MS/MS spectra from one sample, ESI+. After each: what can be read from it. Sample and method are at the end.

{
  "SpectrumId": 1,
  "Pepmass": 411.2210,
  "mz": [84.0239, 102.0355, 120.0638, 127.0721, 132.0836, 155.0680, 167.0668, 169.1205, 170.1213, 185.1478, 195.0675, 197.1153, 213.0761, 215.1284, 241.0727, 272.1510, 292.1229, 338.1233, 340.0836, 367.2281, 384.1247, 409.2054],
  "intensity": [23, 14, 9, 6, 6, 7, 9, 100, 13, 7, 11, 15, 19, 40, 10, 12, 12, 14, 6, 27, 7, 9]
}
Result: Likely formula C23H27FN4O2 ([M+H]+, ion C23H28FN4O2+). A better scan would help confirm this. RT 179 s.
Fragment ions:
367.2281 C22H28FN4+ (loss of CO2)
292.1229 C18H15FN3+
272.1510 C16H20N2O2+•
241.0727 C12H9N4O2+
215.1284 C12H15N4+
213.0761 C11H9N4O+
197.1153 C9H15N3O2+•
102.0355 C4H5FNO+
84.0239 C4H3FN+
Chance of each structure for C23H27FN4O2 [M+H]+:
Famitinib, CCN(CC)CCN1CCc2[nH]c(C=C3C(=O)Nc4ccc(F)cc43)c(C)c2C1=O, p=0.33
not listed, p=0.67

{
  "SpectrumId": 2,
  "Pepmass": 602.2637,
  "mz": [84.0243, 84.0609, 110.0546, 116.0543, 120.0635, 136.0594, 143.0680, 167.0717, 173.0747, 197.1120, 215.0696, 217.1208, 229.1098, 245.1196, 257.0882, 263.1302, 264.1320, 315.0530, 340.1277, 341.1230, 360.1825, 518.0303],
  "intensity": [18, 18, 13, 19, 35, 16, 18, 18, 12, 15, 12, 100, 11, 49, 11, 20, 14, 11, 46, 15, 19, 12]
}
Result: Likely formula C29H39N5O7S ([M+H]+, ion C29H40N5O7S+). A better scan would help confirm this. RT 191 s.
Fragment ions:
341.1230 C17H17N4O4+
257.0882 C9H13N4O5+
245.1196 C12H21O3S+
229.1098 C14H15NO2+•
217.1208 C12H15N3O+•
173.0747 C7H13N2OS+
Chance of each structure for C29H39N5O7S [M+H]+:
CSCCC(NC(=O)C1CCC(=O)N1)C(=O)N1CCCC1C(=O)NC(Cc1ccccc1)C(=O)N1CCCC1C(=O)O (in silico), p=0.18
not listed, p=0.82

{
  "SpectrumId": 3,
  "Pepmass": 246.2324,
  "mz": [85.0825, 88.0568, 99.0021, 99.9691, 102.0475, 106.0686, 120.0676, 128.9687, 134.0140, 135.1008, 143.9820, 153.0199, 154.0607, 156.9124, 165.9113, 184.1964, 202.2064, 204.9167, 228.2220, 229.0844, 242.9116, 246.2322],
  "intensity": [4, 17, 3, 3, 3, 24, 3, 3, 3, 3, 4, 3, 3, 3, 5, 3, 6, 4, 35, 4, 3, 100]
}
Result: Losses from the precursor: H2O to 228.2220. RT 212 s.

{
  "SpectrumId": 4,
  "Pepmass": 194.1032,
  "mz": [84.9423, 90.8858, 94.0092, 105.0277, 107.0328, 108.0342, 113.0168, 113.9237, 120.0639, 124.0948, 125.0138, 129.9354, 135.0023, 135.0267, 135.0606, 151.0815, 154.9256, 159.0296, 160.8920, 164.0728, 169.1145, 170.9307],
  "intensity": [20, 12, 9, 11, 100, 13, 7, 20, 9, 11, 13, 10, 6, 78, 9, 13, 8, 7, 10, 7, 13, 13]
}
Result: Tentative composition C8H12N5O+. A better scan would help confirm this. Much of the strong signal is not assigned to this ion. RT 223 s.

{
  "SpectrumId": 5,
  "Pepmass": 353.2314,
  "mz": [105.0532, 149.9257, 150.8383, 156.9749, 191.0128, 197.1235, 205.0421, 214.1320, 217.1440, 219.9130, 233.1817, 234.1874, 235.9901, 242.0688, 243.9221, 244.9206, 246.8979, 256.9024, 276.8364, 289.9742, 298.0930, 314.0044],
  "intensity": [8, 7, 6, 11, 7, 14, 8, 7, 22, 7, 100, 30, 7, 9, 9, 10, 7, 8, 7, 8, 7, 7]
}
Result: Tentative composition C20H33O5+. A better scan would help confirm this. Much of the strong signal is not assigned to this ion. RT 234 s.

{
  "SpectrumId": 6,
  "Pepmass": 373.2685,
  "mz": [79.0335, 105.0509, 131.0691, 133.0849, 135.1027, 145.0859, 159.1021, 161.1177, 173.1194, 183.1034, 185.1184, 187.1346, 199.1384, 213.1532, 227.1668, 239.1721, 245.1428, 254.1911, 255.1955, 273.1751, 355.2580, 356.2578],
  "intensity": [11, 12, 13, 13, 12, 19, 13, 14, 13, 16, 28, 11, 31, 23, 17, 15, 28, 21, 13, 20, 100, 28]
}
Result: Losses from the precursor: H2O to 355.2580. Fragments with one fitting formula: 161.1177 C8H17O3+, 159.1021 C8H15O3+. RT 274 s.

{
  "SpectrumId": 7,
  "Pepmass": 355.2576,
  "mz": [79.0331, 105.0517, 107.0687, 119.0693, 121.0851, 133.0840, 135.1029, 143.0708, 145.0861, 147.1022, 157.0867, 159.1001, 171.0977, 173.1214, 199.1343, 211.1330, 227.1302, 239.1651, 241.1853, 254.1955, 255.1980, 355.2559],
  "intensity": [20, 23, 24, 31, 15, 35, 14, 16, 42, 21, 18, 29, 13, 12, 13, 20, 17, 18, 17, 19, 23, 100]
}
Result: Fragments with one fitting formula: 147.1022 C7H15O3+, 145.0861 C7H13O3+, 143.0708 C7H11O3+, 121.0851 C5H13O3+, 119.0693 C5H11O3+. RT 274 s.

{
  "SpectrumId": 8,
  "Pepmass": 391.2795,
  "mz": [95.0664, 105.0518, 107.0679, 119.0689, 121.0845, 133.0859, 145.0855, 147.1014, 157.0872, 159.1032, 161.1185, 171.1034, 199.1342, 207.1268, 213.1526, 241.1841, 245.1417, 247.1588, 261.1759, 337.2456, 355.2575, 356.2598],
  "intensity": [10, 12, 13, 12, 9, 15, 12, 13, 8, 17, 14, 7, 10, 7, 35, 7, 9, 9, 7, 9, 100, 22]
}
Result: Losses from the precursor: 2 H2O to 355.2575. RT 277 s.

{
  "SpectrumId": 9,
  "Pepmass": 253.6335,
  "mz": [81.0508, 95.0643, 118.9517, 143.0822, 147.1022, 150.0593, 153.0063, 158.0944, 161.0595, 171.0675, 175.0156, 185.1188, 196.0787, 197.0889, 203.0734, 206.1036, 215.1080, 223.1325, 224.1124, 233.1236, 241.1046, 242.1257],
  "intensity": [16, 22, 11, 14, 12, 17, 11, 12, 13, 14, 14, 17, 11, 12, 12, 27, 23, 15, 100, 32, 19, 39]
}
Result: Not annotated. RT 281 s.

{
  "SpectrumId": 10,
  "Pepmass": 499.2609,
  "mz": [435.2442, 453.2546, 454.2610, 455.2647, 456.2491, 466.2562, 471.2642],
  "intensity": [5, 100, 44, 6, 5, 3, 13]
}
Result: Ranked ion formulas (unconfirmed): C28H36FN2O5+, score 0.08. Losses from the precursor: CO to 471.2642, CH2O2 to 453.2546. RT 282 s.

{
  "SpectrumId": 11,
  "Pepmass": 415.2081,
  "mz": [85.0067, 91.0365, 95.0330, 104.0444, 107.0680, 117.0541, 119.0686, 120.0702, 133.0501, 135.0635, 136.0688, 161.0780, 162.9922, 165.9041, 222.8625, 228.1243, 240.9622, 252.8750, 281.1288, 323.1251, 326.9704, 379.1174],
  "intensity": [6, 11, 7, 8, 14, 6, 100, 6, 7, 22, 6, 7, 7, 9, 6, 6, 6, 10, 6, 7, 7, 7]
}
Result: Tentative composition C22H32NaO6+. A better scan would help confirm this. RT 315 s.

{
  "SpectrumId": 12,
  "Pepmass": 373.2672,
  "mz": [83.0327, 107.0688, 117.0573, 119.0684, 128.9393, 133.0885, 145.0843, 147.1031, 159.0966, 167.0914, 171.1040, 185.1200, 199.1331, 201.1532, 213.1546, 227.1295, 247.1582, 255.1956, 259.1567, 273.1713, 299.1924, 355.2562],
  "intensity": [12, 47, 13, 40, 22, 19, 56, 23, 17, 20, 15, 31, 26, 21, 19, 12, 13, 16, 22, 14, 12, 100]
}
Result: Tentative composition C19H37N2O5+. A better scan would help confirm this. RT 324 s.

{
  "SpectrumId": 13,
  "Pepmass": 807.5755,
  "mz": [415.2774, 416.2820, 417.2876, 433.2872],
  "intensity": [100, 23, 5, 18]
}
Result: Composition C48H80NaO8+; not identified further. A better scan would help confirm this. Much of the strong signal is not assigned to this ion. RT 339 s.

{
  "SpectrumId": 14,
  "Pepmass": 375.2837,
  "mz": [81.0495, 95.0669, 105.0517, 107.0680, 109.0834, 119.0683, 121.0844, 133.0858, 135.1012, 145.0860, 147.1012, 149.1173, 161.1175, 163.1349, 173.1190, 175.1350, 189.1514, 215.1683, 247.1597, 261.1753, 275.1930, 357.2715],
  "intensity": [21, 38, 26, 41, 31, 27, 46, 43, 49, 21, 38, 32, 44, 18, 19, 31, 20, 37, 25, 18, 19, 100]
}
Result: Losses from the precursor: H2O to 357.2715. Fragments with one fitting formula: 161.1175 C8H17O3+, 149.1173 C7H17O3+, 135.1012 C6H15O3+. RT 340 s.

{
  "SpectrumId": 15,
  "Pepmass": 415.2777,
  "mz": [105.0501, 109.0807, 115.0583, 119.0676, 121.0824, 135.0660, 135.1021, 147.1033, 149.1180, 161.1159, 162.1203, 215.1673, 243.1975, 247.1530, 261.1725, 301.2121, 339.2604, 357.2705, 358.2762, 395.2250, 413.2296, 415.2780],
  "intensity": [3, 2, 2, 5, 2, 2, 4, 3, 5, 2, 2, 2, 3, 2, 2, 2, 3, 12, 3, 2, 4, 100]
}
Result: Fragments with one fitting formula: 149.1180 C7H17O3+, 135.1021 C6H15O3+. RT 340 s.

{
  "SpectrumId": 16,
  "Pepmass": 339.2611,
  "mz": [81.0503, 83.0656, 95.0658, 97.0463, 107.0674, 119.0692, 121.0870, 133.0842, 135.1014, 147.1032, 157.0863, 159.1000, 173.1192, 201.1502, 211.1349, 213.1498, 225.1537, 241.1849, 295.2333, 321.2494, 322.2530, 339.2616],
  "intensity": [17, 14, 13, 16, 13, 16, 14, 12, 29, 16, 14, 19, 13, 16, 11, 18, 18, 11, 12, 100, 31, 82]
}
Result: Losses from the precursor: H2O to 321.2494. Fragments with one fitting formula: 135.1014 C6H15O3+. RT 343 s.

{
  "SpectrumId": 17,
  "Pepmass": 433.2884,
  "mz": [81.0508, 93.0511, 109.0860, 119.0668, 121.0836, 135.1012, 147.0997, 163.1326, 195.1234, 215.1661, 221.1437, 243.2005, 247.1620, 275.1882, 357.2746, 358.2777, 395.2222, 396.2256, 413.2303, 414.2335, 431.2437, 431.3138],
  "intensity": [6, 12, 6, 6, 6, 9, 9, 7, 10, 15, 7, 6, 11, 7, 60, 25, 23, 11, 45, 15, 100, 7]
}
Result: Fragments with one fitting formula: 163.1326 C8H19O3+, 135.1012 C6H15O3+. RT 345 s.

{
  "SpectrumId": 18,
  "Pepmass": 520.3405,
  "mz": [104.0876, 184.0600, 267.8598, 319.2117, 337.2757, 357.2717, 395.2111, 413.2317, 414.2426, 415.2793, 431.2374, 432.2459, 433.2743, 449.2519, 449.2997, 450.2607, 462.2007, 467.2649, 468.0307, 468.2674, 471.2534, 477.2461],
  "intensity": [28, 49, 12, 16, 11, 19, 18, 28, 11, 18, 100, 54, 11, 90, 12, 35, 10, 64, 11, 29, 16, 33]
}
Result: Composition C26H51NO7P+; not identified further. A better scan would help confirm this. Much of the strong signal is not assigned to this ion. RT 351 s.

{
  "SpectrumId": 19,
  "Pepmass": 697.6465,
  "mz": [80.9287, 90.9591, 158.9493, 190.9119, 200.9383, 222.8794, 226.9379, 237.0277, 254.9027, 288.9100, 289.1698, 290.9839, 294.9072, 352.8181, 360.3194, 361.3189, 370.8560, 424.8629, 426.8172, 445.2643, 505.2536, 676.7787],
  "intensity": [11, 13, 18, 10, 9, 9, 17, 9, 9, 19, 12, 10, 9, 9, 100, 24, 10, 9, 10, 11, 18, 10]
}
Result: Likely inorganic or metal-containing ion. RT 364 s.

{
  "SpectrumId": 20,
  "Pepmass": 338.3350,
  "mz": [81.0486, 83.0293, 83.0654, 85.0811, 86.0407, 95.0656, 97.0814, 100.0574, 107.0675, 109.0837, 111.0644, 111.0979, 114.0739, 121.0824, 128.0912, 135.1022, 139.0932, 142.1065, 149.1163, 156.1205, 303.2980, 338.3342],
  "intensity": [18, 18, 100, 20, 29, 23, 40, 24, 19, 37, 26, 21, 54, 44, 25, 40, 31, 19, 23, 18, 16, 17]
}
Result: Losses from the precursor: H2O + NH3 to 303.2980. Fragments with one fitting formula: 135.1022 C6H15O3+. RT 367 s.

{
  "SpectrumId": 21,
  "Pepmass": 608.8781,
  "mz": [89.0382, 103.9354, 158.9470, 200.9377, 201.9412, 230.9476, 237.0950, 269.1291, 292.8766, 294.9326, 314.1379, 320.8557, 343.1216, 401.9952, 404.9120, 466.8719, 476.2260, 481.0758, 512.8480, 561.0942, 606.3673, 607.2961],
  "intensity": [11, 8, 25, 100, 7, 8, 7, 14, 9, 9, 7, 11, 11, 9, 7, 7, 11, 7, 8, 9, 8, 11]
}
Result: Likely inorganic or metal-containing ion. A better scan would help confirm this. RT 374 s.

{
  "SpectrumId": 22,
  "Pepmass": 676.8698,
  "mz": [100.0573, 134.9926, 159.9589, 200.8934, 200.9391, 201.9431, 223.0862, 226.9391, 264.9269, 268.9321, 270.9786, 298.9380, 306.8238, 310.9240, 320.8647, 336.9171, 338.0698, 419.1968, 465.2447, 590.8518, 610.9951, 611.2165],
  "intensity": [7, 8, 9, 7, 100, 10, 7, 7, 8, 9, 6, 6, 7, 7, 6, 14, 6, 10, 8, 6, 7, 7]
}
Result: Likely inorganic or metal-containing ion. RT 383 s.

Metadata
MS platform: maXis
Time: 72 h anaerobic incubation
Extract: methanol
Method: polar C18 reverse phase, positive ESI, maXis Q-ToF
Run type: medium control
Medium: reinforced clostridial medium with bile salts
Strain: Parvimonas sp. F0139
Title: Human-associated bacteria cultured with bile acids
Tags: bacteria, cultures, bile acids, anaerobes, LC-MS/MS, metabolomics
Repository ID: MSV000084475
